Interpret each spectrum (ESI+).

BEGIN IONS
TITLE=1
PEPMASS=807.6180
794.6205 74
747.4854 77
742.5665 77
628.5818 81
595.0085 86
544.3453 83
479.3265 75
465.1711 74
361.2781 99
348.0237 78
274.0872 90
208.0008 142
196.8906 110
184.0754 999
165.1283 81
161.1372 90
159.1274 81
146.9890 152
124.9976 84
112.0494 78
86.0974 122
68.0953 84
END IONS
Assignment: Small ions: 165.1283 C11H17O+, 112.0494 C4H6N3O+, 86.0974 C5H12N+. Formula: undetermined. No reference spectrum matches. Eluted at 8.0 min.

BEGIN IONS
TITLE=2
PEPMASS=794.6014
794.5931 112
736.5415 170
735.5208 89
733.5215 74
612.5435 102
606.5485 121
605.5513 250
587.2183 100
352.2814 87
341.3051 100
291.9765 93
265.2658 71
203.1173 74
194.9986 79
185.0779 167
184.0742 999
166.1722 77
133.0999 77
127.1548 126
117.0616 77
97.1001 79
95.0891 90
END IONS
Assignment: Small ions: 97.1001 C7H13+. Formula: undetermined. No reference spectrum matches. Eluted at 7.7 min.

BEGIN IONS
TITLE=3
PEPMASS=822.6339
820.5607 102
775.5787 93
770.5933 93
767.5889 95
759.5090 95
725.5416 105 C40H79NaO7P+ (loss of C6H11N)
709.5058 93
631.5863 95
621.9666 98
598.8070 119
565.5389 105
475.2146 119
448.6647 93
445.1264 119
353.1006 129
327.2184 110
276.9614 150
274.0842 88
214.0720 129
185.0824 262 C9H13O4+
184.0735 999
146.9817 143 C2H5NaO4P+
END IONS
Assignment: Tentative composition C46H90NNaO7P+. Another ion of the same compound would help confirm this. Confidence 0.65. Eluted at 7.7 min.

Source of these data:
MS platform: maXis
Sample: run type: blank
Project: CF Strains ASM Media
